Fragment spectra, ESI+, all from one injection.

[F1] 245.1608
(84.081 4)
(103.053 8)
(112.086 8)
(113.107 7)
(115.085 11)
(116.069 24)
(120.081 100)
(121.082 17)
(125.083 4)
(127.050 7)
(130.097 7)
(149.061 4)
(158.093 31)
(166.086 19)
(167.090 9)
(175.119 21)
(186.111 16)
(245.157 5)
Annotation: Low-mass fragments fit 130.097 C5H12N3O+, 120.081 C8H10N+, 113.107 C6H13N2+. Commonly read as 120.081 (phenylalanine immonium), though other structures fit. Candidate ion formulas, none certain: C10H21N4O3+ (65% of fragment height). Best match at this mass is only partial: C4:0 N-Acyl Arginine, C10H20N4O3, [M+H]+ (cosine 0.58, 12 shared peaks). RT = 0.5 min

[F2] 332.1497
(105.033 28) "C7H5O+"
(106.038 4)
(149.060 100) "C9H9O2+"
(150.064 10)
(187.145 4)
Annotation: Tentatively Diethylene glycol dibenzoate, O=C(OCCOCCOC(=O)c1ccccc1)c1ccccc1 or a related isomer (C18H18O5, [M+NH4]+). Another ion of the same compound would help confirm this. RT = 2.3 min

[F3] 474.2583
(123.044 8) "C7H7O2+ (*Cc1ccc(O)c(O)c1)"
(165.055 8) "C9H9O3+ (*C(=O)CCc1ccc(O)c(O)c1)"
(222.113 100) "C12H16NO3+ (*CCCNC(=O)CCc1ccc(O)c(O)c1)"
(223.117 15)
(236.127 8) "C13H18NO3+ (*CCCCNC(=O)CCc1ccc(O)c(O)c1)"
(293.187 4) "C16H25N2O3+"
(474.260 56) "precursor"
Annotation: Likely Di-dihydrocaffeoyl spermidine, O=C(CCc1ccc(O)c(O)c1)NCCCCNCCCNC(=O)CCc1ccc(O)c(O)c1 (C25H35N3O6, [M+H]+). Likely class: Phenols. RT = 2.8 min.
Structure candidates for C25H35N3O6 [M+H]+, most likely first: Di-dihydrocaffeoyl spermidine, O=C(CCc1ccc(O)c(O)c1)NCCCCNCCCNC(=O)CCc1ccc(O)c(O)c1 (0.80); NCCCCN(CCCNC(=O)CCc1ccc(O)c(O)c1)C(=O)CCc1ccc(O)c(O)c1 (0.06); NCCCNCCCCN(C(=O)CCc1ccc(O)c(O)c1)C(=O)CCc1ccc(O)c(O)c1 (0.03); NCCCN(CCCCNC(=O)CCc1ccc(O)c(O)c1)C(=O)CCc1ccc(O)c(O)c1 (0.03); something else (0.08)

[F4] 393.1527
(84.081 5) "C5H10N+"
(86.095 6)
(120.080 12) "C8H10N+"
(129.102 8) "C6H13N2O+"
(204.088 9) "C9H10N5O+"
(216.088 100) "C10H10N5O+"
(217.093 11)
(225.065 7) "C13H9N2O2+"
(226.122 6)
(230.104 14) "C11H12N5O+"
(240.089 52) "C12H10N5O+"
(241.091 12)
(246.100 10)
(268.083 7)
(272.114 7)
(300.110 55) "C14H14N5O3+ (loss of C2H7NO3)"
(301.113 15)
(393.157 7)
Annotation: [M+H]+ of C16H20N6O6; best candidate, uncertain: COC(=O)NC(C(=O)OC)C(O)Cc1c(C)nc2n(C)c3nc[nH]c3c(=O)n12. Likely class: Carboxylic acids and derivatives. RT = 2.9 min.
Structure candidates for C16H20N6O6 [M+H]+, most likely first: COC(=O)NC(C(=O)OC)C(O)Cc1c(C)nc2n(C)c3nc[nH]c3c(=O)n12 (0.63); COC(=O)NC(CC(O)c1c(C)nc2n(C)c3nc[nH]c3c(=O)n12)C(=O)OC (in silico) (0.03); something else (0.34)

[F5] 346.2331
(84.079 7)
(86.097 32) "C5H12N+"
(101.072 18) "C4H9N2O+"
(120.084 7)
(122.101 5)
(129.102 10) "C6H13N2O+"
(133.099 5)
(136.073 5)
(142.123 26) "C8H16NO+"
(143.119 6)
(147.110 5)
(163.077 8)
(184.077 5)
(187.144 100) "C9H19N2O2+"
(188.145 9)
(245.092 6)
(267.068 6)
(344.159 7)
Annotation: Tentatively Thr-Leu-Ile, CCC(C)C(NC(=O)C(CC(C)C)NC(=O)C(N)C(C)O)C(=O)O or a related isomer (C16H31N3O5, [M+H]+). Likely class: Polypeptides. RT = 3.0 min.
Structure candidates for C16H31N3O5 [M+H]+, most likely first: Thr-Ile-Leu, CCC(C)C(NC(=O)C(N)C(C)O)C(=O)NC(CC(C)C)C(=O)O (0.10); Thr-Ile-Ile, CCC(C)C(NC(=O)C(NC(=O)C(N)C(C)O)C(C)CC)C(=O)O (0.08); Thr-Leu-Ile, CCC(C)C(NC(=O)C(CC(C)C)NC(=O)C(N)C(C)O)C(=O)O (0.05); Thr-Leu-Leu, CC(C)CC(NC(=O)C(CC(C)C)NC(=O)C(N)C(C)O)C(=O)O (0.04); something else (0.73)

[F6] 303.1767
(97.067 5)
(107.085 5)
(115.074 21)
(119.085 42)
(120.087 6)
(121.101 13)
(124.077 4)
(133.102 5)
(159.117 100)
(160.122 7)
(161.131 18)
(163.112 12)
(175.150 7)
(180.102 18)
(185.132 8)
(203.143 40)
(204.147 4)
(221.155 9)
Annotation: Low-mass fragments fit 159.117 C12H15+, 121.101 C9H13+, 119.085 C9H11+. No confident formula. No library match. RT = 3.3 min

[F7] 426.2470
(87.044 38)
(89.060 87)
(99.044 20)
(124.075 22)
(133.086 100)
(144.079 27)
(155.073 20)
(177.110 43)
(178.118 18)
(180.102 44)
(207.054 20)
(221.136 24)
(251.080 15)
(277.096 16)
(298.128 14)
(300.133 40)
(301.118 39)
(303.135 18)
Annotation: Low-mass fragments fit 133.086 C6H13O3+, 99.044 C5H7O2+, 89.060 C4H9O2+, 87.044 C4H7O2+. Commonly read as 133.086 (polyethylene glycol unit), 89.060 (polyethylene glycol unit), though other structures fit. No confident formula. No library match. RT = 3.8 min

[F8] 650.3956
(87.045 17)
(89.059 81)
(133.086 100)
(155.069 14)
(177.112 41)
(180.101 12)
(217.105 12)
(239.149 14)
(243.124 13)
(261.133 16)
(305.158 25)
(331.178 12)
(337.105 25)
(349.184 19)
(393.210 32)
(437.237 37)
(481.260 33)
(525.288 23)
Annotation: Low-mass fragments fit 89.059 C4H9O2+, 87.045 C4H7O2+. Commonly read as 89.059 (polyethylene glycol unit), though other structures fit. No confident formula. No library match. RT = 4.0 min

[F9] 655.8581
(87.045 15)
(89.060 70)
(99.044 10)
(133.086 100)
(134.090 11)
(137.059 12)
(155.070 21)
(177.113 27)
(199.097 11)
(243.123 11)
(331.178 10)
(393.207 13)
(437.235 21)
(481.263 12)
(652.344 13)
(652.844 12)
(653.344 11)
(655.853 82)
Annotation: Low-mass fragments fit 155.070 C8H11O3+, 133.086 C6H13O3+, 89.060 C4H9O2+, 87.045 C4H7O2+. Commonly read as 133.086 (polyethylene glycol unit), 89.060 (polyethylene glycol unit), though other structures fit. No confident formula. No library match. RT = 4.0 min

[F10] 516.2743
(162.127 2) "C11H16N+"
(180.101 17) "C10H14NO2+"
(181.083 2) "C8H14NaO3+"
(181.107 2)
(195.091 2)
(209.076 2)
(213.117 2)
(235.101 2) "C10H19O4S+"
(275.176 2)
(283.139 2)
(301.152 2)
(303.166 4) "C18H25NOS+•"
(337.106 2) "C15H22NaO5S+"
(387.223 2)
(390.154 2)
(396.324 29) "C25H43NNaO+"
(397.332 7)
(516.276 100) "precursor"
Annotation: Tentative composition C27H43NNaO5S+. Another ion of the same compound would help confirm this. RT = 4.3 min

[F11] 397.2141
(124.076 17) "C7H10NO+"
(166.088 7)
(212.107 5) "C14H14NO+"
(257.105 4)
(272.129 100) "C16H18NO3+"
(273.131 15)
Annotation: The ion is C23H29N2O4+. A better scan would help confirm this. RT = 4.5 min

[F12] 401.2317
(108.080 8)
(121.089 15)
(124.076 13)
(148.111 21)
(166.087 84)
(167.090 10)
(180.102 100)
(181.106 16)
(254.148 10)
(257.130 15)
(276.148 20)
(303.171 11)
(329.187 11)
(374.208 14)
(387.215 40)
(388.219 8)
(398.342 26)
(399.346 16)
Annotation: Low-mass fragments fit 148.111 C10H14N+, 108.080 C7H10N+. No confident formula. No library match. RT = 4.8 min

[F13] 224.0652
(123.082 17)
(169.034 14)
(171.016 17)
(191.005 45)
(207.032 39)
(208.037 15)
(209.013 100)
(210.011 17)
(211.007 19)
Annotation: Likely metal adduct ion. RT = 5.0 min

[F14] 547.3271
(124.076 13) "C7H10NO+"
(134.096 14) "C9H12N+"
(162.112 11) "C7H16NO3+"
(180.103 100) "C10H14NO2+"
(181.105 13)
(243.151 7)
(257.165 32) "C16H21N2O+"
(258.172 5)
(297.159 18) "C18H21N2O2+"
(298.167 9)
(299.175 5) "C18H23N2O2+"
(303.172 34) "C17H23N2O3+"
(304.174 6)
(422.244 18) "C25H32N3O3+"
Annotation: Tentative composition C32H43N4O4+. RT = 5.3 min

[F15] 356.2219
(81.069 29) "C6H9+"
(93.070 19) "C7H9+"
(95.086 57) "C7H11+"
(107.085 58) "C8H11+"
(109.101 65) "C8H13+"
(121.101 73) "C9H13+"
(123.117 23) "C9H15+"
(133.100 29) "C10H13+"
(135.043 22) "C8H7O2+"
(135.117 92) "C10H15+"
(147.117 24) "C11H15+"
(149.133 100) "C11H17+"
(161.133 22) "C12H17+"
(163.148 52) "C12H19+"
(177.129 18)
(177.165 23) "C13H21+"
(189.164 23) "C14H21+"
(195.139 28) "C12H19O2+"
Annotation: Tentative composition C22H30NO3+. A better scan would help confirm this. RT = 6.9 min

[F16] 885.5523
(123.041 6) "C2H7N2O4+"
(547.234 65) "C33H31N4O4+"
(548.240 26)
(549.239 5)
(579.260 8) "C34H35N4O5+"
(606.245 23) "C35H34N4O6+•"
(607.256 100) "C35H35N4O6+"
(608.258 38)
(609.262 8)
(857.551 5)
(885.552 55) "precursor"
Annotation: Likely formula C55H72N4O6 ([M+H]+, ion C55H73N4O6+). Likely class: Tetrapyrroles and derivatives. RT = 9.8 min.
Structure candidates for C55H72N4O6 [M+H]+, most likely first: C=CC1=C(C)C2=NC1=CC1=NC(=C(CC)C1=CO)C=c1[nH]c3c(c1C)C(=O)C(C(=O)OC)C=3C1=NC(=C2)C(C)C1CCC(=O)OCC=C(C)CCCC(C)CCCC(C)CCCC(C)C (0.30); C=CC1=C(C)C2=NC1=CC1=NC(=CC3=NC4=C(C5=NC(=C2)C(C)C5CCC(=O)OCC=C(C)CCCC(C)CCCC(C)CCCC(C)C)C(O)(C(=O)OC)C(=O)C4=C3C)C(CC)=C1C (0.07); C=CC1=C2C=C3N=C(C=c4[nH]c5c(c4C)C(=O)C(C(=O)OC)C=5C4=NC(=CC(=N2)C1=CO)C(C)C4CCC(=O)OCC=C(C)CCCC(C)CCCC(C)CCCC(C)C)C(CC)=C3C (0.04); something else (0.59)

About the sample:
Sample origin: Homo sapiens
Mass spectrometer: maXis
Preparation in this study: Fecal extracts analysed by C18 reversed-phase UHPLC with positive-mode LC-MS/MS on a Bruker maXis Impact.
Treatment: baseline before ketone supplementation
Material: feces
Time: baseline
Method: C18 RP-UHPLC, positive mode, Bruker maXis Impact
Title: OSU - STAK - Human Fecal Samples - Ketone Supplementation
Tags: fecal, ketone, human
